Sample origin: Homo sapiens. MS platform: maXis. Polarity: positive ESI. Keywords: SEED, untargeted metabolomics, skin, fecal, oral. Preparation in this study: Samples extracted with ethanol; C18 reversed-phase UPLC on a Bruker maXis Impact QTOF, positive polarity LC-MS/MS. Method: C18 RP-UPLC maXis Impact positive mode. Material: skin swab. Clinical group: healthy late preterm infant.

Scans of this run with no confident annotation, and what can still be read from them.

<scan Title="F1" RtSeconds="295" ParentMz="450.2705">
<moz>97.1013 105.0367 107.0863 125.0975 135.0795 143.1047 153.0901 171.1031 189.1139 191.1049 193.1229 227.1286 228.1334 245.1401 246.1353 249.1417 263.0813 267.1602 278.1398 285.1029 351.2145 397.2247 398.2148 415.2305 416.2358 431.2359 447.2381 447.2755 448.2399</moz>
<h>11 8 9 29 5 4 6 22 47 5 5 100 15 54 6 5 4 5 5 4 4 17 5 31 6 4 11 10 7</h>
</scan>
Ion formula probably C21H40NO9+.
Peaks:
m/z 415.2305 C21H35O8+ (loss of H2O + NH3)
m/z 397.2247 C21H33O7+ (loss of 2 H2O + NH3)
m/z 246.1353 C11H20NO5+
m/z 245.1401 C12H21O5+
m/z 227.1286 C12H19O4+
m/z 193.1229 C12H17O2+
m/z 189.1139 C9H17O4+
m/z 171.1031 C9H15O3+
m/z 153.0901 C9H13O2+
m/z 135.0795 C9H11O+
m/z 125.0975 C8H13O+
m/z 107.0863 C8H11+
m/z 97.1013 C7H13+

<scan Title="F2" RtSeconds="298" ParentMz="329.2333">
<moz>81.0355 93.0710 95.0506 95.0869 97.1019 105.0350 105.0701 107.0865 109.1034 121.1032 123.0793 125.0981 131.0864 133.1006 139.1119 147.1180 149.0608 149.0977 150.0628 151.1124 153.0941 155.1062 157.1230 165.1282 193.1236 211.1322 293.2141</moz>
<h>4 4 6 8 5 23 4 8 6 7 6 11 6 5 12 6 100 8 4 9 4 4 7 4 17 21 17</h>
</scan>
Tentatively the lipid FA 18:2;O3 (C18H32O5, [M+H]+). Confidence 0.57.
Peaks:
m/z 293.2141 C18H29O3+ (loss of 2 H2O)
m/z 211.1322 C12H19O3+
m/z 165.1282 C11H17O+
m/z 157.1230 C9H17O2+
m/z 155.1062 C9H15O2+
m/z 151.1124 C10H15O+
m/z 149.0977 C10H13O+
m/z 149.0608 C9H9O2+
m/z 147.1180 C11H15+
m/z 139.1119 C9H15O+
m/z 133.1006 C10H13+
m/z 131.0864 C10H11+
m/z 125.0981 C8H13O+
m/z 121.1032 C9H13+
m/z 109.1034 C8H13+
m/z 107.0865 C8H11+
m/z 105.0701 C8H9+
m/z 105.0350 C7H5O+
m/z 97.1019 C7H13+
m/z 95.0869 C7H11+
m/z 95.0506 C6H7O+
m/z 93.0710 C7H9+
m/z 81.0355 C5H5O+

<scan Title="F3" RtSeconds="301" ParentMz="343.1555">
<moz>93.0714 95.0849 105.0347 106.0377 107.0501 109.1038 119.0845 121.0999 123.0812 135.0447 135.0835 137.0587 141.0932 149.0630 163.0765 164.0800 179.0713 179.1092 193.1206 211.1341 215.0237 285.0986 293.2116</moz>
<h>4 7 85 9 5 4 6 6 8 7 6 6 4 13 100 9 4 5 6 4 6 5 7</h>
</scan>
[M+H]+ of C20H22O5; best candidate, uncertain: Di(propylene glycol) dibenzoate, CC(COCC(C)OC(=O)c1ccccc1)OC(=O)c1ccccc1. Confidence 0.58.
Possible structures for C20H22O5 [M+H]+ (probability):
Di(propylene glycol) dibenzoate, CC(COCC(C)OC(=O)c1ccccc1)OC(=O)c1ccccc1 0.58
2-(2-benzoyloxypropoxy)propyl benzoate, CC(COC(=O)c1ccccc1)OCC(C)OC(=O)c1ccccc1 0.11
3-(3-benzoyloxypropoxy)propyl benzoate, O=C(OCCCOCCCOC(=O)c1ccccc1)c1ccccc1 0.10
2-(1-benzoyloxypropan-2-yloxy)propyl benzoate, CC(COC(=O)c1ccccc1)OC(C)COC(=O)c1ccccc1 0.09
other 0.12
Peaks:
m/z 211.1341 C12H19O3+
m/z 179.1092 C11H15O2+
m/z 179.0713 C10H11O3+
m/z 163.0765 C10H11O2+
m/z 141.0932 C8H13O2+
m/z 135.0447 C8H7O2+
m/z 123.0812 C8H11O+
m/z 119.0845 C9H11+
m/z 109.1038 C8H13+
m/z 107.0501 C7H7O+
m/z 105.0347 C7H5O+
m/z 95.0849 C7H11+
m/z 93.0714 C7H9+

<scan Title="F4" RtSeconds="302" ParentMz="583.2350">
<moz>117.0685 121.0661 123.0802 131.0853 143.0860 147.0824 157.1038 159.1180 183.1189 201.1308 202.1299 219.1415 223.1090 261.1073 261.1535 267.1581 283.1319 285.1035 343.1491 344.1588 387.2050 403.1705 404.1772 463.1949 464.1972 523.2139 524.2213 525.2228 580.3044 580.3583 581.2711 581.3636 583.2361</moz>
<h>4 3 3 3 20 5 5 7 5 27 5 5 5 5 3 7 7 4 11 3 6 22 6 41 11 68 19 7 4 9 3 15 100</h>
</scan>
Ion C26H40NaO13+, likely [M+Na]+ of C26H40O13; structure open. Confidence 0.71.
Peaks:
m/z 583.2361 precursor
m/z 523.2139 C24H36NaO11+ (loss of C2H4O2)
m/z 223.1090 C14H16NaO+
m/z 219.1415 C14H19O2+
m/z 201.1308 C14H17O+
m/z 183.1189 C14H15+
m/z 159.1180 C12H15+
m/z 157.1038 C12H13+
m/z 147.0824 C10H11O+
m/z 121.0661 C8H9O+

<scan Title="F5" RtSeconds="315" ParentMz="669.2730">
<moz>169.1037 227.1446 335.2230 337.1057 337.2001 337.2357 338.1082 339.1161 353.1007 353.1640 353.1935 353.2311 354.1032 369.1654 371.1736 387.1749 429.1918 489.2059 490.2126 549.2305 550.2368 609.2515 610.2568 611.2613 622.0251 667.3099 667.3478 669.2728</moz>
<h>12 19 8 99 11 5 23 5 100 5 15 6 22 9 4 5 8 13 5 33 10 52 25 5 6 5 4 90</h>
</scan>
Ion formula probably C30H46NaO15+. Confidence 0.69.
Peaks:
m/z 669.2728 precursor
m/z 609.2515 C28H42NaO13+ (loss of C2H4O2)
m/z 429.1918 C22H30NaO7+
m/z 369.1654 C20H26NaO5+
m/z 353.1640 C18H25O7+
m/z 169.1037 C13H13+

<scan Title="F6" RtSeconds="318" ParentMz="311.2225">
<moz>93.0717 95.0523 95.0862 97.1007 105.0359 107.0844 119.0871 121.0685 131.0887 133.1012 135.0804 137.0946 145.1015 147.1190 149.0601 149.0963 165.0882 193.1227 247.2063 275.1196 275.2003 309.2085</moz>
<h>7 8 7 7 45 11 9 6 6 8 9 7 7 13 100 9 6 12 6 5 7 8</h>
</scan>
Ion formula probably C18H31O4+. Confidence 0.82.
Peaks:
m/z 275.2003 C18H27O2+ (loss of 2 H2O)
m/z 247.2063 C17H27O+ (loss of CH2O2 + H2O)
m/z 193.1227 C12H17O2+
m/z 149.0963 C10H13O+
m/z 149.0601 C9H9O2+
m/z 147.1190 C11H15+
m/z 145.1015 C11H13+
m/z 135.0804 C9H11O+
m/z 133.1012 C10H13+
m/z 119.0871 C9H11+
m/z 107.0844 C8H11+
m/z 105.0359 C7H5O+
m/z 97.1007 C7H13+
m/z 95.0862 C7H11+
m/z 93.0717 C7H9+

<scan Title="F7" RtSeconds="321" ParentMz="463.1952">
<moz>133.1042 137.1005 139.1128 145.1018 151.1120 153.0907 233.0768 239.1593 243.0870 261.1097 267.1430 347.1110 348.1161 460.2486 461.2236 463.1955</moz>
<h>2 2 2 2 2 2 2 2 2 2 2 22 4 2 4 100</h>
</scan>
Ion formula probably C22H32NaO9+. A better scan would help confirm this. Confidence 0.78.
Peaks:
m/z 463.1955 precursor
m/z 347.1110 C16H20NaO7+
m/z 267.1430 C11H23O7+
m/z 261.1097 C13H18NaO4+
m/z 145.1018 C11H13+
m/z 139.1128 C9H15O+

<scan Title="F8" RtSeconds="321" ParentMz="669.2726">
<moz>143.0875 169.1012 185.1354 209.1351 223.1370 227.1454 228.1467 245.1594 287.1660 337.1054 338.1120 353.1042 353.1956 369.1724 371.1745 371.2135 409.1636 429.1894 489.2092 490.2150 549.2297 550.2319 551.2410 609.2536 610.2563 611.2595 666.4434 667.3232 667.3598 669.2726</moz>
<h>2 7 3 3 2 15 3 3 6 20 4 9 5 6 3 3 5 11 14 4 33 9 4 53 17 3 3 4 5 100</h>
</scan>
Ion formula probably C30H46NaO15+. Confidence 0.69.
Peaks:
m/z 669.2726 precursor
m/z 609.2536 C28H42NaO13+ (loss of C2H4O2)
m/z 549.2297 C26H38NaO11+
m/z 489.2092 C24H34NaO9+
m/z 429.1894 C22H30NaO7+
m/z 369.1724 C20H26NaO5+
m/z 227.1454 C16H19O+
m/z 223.1370 C13H19O3+
m/z 209.1351 C16H17+
m/z 185.1354 C14H17+
m/z 143.0875 C11H11+

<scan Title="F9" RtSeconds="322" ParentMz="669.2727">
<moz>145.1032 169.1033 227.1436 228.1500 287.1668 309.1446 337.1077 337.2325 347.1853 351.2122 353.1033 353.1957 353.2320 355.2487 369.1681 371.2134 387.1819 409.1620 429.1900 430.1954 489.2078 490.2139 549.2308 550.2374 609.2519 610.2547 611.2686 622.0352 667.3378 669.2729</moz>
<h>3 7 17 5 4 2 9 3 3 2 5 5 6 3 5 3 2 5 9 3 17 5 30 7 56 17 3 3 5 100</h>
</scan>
Ion formula probably C30H46NaO15+. Confidence 0.69.
Peaks:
m/z 669.2729 precursor
m/z 609.2519 C28H42NaO13+ (loss of C2H4O2)
m/z 489.2078 C24H34NaO9+
m/z 429.1900 C22H30NaO7+
m/z 409.1620 C13H29O14+
m/z 369.1681 C20H26NaO5+
m/z 309.1446 C18H22NaO3+
m/z 169.1033 C13H13+
m/z 145.1032 C11H13+

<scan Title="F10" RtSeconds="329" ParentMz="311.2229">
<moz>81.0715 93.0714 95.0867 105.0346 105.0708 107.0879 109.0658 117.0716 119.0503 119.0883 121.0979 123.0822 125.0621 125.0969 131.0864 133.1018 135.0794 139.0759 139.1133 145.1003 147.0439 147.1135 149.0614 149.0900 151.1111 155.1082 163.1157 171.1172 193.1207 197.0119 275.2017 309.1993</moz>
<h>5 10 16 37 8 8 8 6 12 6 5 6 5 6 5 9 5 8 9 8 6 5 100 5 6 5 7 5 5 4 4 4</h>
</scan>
Composition C18H31O4+; not identified further. A better scan would help confirm this. Confidence 0.95.
Peaks:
m/z 275.2017 C18H27O2+ (loss of 2 H2O)
m/z 171.1172 C13H15+
m/z 155.1082 C9H15O2+
m/z 151.1111 C10H15O+
m/z 149.0614 C9H9O2+
m/z 147.0439 C9H7O2+
m/z 145.1003 C11H13+
m/z 139.1133 C9H15O+
m/z 139.0759 C8H11O2+
m/z 133.1018 C10H13+
m/z 131.0864 C10H11+
m/z 125.0969 C8H13O+
m/z 125.0621 C7H9O2+
m/z 123.0822 C8H11O+
m/z 119.0503 C8H7O+
m/z 117.0716 C9H9+
m/z 109.0658 C7H9O+
m/z 107.0879 C8H11+
m/z 105.0708 C8H9+
m/z 105.0346 C7H5O+
m/z 95.0867 C7H11+
m/z 93.0714 C7H9+
m/z 81.0715 C6H9+

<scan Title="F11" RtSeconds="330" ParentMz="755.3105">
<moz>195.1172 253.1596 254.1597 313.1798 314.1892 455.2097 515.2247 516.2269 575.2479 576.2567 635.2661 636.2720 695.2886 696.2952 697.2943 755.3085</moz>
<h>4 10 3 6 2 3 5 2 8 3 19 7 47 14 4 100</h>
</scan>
Ion formula probably C34H52NaO17+. Confidence 0.67.
Peaks:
m/z 755.3085 precursor
m/z 695.2886 C32H48NaO15+ (loss of C2H4O2)
m/z 575.2479 C28H40NaO11+
m/z 515.2247 C26H36NaO9+

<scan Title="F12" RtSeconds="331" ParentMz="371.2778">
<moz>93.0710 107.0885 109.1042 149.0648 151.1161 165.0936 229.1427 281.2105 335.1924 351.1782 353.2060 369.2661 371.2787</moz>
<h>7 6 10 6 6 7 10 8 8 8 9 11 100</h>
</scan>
Ion formula probably C21H39O5+. A better scan would help confirm this.

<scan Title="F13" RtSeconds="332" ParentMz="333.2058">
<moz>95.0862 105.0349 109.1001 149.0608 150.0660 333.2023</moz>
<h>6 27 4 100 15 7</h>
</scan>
Ion formula probably C20H29O4+. A better scan would help confirm this. Confidence 0.81.
Peaks:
m/z 149.0608 C9H9O2+
m/z 109.1001 C8H13+
m/z 105.0349 C7H5O+
m/z 95.0862 C7H11+

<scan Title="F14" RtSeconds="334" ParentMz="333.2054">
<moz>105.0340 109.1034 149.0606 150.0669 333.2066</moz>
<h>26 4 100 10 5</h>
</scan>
Ion formula probably C20H29O4+. A better scan would help confirm this. Confidence 0.82.
Peaks:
m/z 333.2066 precursor
m/z 149.0606 C9H9O2+
m/z 109.1034 C8H13+
m/z 105.0340 C7H5O+

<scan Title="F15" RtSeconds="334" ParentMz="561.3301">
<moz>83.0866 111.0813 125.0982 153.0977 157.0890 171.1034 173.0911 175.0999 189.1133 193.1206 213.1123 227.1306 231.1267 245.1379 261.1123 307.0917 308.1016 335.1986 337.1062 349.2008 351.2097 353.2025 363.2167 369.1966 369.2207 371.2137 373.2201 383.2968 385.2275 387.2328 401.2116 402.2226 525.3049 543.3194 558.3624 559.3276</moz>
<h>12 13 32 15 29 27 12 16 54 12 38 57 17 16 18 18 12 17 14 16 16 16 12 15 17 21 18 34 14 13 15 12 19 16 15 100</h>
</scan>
Ion formula probably C28H49O11+. A better scan would help confirm this.

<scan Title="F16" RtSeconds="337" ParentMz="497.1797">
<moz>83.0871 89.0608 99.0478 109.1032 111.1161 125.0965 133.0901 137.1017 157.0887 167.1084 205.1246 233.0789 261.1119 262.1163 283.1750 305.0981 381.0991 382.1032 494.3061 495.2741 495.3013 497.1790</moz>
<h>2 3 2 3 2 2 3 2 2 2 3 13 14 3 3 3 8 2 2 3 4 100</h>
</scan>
Ion C25H30NaO9+, likely [M+Na]+ of C25H30O9; structure open. A better scan would help confirm this. Confidence 0.86.
Peaks:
m/z 497.1790 precursor
m/z 381.0991 C19H18NaO7+
m/z 305.0981 C14H18NaO6+
m/z 233.0789 C11H14NaO4+
m/z 205.1246 C13H17O2+
m/z 167.1084 C10H15O2+
m/z 157.0887 C8H13O3+
m/z 125.0965 C8H13O+
m/z 111.1161 C8H15+
m/z 109.1032 C8H13+
m/z 89.0608 C4H9O2+
m/z 83.0871 C6H11+
